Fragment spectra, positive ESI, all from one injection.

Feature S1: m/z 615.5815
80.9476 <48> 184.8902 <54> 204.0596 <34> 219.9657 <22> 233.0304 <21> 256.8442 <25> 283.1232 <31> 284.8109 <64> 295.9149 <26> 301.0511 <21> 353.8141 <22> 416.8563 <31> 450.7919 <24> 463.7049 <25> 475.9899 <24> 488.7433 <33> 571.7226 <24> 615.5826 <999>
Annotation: Reads as inorganic or metal-containing ion. (p = 0.65). Elutes at 780 s.

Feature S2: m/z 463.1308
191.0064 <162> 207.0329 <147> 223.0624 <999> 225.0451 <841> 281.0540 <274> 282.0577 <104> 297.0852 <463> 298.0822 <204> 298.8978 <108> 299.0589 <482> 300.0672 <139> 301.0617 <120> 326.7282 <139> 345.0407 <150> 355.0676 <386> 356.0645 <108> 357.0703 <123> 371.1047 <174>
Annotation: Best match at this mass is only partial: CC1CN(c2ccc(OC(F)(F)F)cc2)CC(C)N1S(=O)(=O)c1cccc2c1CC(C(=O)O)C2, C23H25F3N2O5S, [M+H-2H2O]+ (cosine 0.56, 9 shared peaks). Elutes at 571 s.

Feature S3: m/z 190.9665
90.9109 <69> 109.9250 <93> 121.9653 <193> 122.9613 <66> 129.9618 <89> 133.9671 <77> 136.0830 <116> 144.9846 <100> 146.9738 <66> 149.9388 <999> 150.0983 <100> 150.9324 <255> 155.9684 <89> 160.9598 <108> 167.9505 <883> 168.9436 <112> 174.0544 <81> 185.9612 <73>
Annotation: Reads as inorganic or metal-containing ion. (p = 0.65). Elutes at 810 s.

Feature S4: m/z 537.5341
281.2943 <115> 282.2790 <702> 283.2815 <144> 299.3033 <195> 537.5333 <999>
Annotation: The ion is C34H69N2O2+. This scan alone may not settle the call. Elutes at 784 s.

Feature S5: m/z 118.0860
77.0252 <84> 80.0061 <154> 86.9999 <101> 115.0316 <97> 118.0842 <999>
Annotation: The ion is C5H12NO2+. Elutes at 391 s.

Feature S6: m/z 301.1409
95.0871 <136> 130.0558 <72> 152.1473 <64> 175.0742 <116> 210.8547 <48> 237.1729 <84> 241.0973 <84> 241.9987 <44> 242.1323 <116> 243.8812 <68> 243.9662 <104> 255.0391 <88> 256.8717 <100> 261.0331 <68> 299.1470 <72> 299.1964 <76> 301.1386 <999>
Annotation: The ion is C16H22NaO4+. Another ion of the same compound would help confirm this. Elutes at 504 s.

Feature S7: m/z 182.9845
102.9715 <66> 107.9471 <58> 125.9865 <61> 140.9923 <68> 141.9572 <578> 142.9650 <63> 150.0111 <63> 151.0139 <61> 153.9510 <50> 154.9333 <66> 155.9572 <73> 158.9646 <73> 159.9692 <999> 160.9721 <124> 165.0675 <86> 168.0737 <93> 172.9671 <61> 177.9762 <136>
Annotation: Reads as inorganic or metal-containing ion. (p = 0.65). Elutes at 98 s.

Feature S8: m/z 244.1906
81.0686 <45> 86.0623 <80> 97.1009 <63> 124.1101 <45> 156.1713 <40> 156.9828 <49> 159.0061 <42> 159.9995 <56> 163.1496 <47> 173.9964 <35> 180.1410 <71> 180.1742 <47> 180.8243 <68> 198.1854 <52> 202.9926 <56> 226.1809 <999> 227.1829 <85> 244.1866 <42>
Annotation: The ion is C13H26NO3+. Elutes at 337 s.

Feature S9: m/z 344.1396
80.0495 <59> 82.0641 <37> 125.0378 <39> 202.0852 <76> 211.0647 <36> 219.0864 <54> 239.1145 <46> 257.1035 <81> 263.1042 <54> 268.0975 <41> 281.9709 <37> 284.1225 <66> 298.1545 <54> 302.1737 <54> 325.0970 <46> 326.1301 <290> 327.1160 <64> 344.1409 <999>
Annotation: No annotation. Elutes at 219 s.

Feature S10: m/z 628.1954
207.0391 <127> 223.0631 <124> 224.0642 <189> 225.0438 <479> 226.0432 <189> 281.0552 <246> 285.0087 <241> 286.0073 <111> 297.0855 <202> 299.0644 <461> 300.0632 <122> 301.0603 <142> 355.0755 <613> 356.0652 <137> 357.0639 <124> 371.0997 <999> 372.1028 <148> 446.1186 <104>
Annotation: Reads as siloxane background ion. This scan alone may not settle the call. (p = 0.93). Elutes at 671 s.

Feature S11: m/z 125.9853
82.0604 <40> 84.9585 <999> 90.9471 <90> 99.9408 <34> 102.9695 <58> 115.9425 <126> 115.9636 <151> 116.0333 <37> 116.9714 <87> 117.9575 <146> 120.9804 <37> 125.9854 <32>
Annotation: Reads as inorganic or metal-containing ion. (p = 0.80). Elutes at 808 s.

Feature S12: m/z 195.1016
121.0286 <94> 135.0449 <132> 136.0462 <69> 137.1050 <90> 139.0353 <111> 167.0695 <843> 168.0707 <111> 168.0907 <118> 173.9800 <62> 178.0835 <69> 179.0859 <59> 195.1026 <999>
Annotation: Mass differences fit HCN to 168.0907, C2H4 to 167.0695. Elutes at 414 s.

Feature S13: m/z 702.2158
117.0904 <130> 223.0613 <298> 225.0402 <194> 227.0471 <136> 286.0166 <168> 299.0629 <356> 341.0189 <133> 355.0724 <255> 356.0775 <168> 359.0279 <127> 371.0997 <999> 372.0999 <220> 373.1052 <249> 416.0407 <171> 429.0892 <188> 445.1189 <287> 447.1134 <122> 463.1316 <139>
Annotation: Reads as siloxane background ion. This scan alone may not settle the call. (p = 0.89). Elutes at 709 s.

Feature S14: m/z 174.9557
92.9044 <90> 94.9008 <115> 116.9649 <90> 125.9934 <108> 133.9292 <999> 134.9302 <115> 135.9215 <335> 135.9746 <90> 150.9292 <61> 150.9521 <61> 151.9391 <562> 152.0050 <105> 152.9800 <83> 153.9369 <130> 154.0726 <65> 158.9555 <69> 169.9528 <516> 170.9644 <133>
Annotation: Reads as inorganic or metal-containing ion. (p = 0.80). Elutes at 797 s.

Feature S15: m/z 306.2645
80.9526 <109> 89.0623 <103> 145.1210 <999>(C8H17O2+) 156.9844 <76> 186.8304 <116> 189.0218 <79> 190.8471 <50> 195.0961 <60> 257.0759 <43> 269.0572 <53> 279.0804 <93> 282.0013 <76> 287.8955 <46> 289.2352 <208>(C16H33O4+ (NH3 lost)) 290.2600 <36> 304.2157 <56>
Annotation: Tentative composition C16H36NO4+. This scan alone may not settle the call. (p = 0.67). Elutes at 390 s.

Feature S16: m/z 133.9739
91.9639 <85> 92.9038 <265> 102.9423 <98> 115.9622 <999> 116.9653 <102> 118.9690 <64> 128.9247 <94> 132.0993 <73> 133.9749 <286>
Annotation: Reads as inorganic or metal-containing ion. (p = 0.80). Elutes at 792 s.

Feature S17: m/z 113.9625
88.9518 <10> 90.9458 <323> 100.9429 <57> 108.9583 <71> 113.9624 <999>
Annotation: Reads as inorganic or metal-containing ion. (p = 0.80). Elutes at 809 s.

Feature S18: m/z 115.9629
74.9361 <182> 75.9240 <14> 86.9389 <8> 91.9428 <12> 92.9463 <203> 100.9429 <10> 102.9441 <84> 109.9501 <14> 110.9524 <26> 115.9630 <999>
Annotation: Reads as inorganic or metal-containing ion. This scan alone may not settle the call. (p = 0.78). Elutes at 796 s.

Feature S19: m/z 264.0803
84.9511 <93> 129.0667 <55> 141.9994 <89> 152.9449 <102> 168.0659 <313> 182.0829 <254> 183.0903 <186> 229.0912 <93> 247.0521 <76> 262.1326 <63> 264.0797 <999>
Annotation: Tentative composition C12H14N3O2S+. This scan alone may not settle the call. Elutes at 278 s.

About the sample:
Acquired on: maXis
Study design: Standards and controls accompanying a study of the metabolome of Belizean sediment. The runs include pure compound standards, a resin blank and sediment extracts made with different solvents.
Run details: material: danofloxacin; method: maXis; run type: standard
Study: Standards and Controls Relating to Belizean Sediment Metabolome Analysis
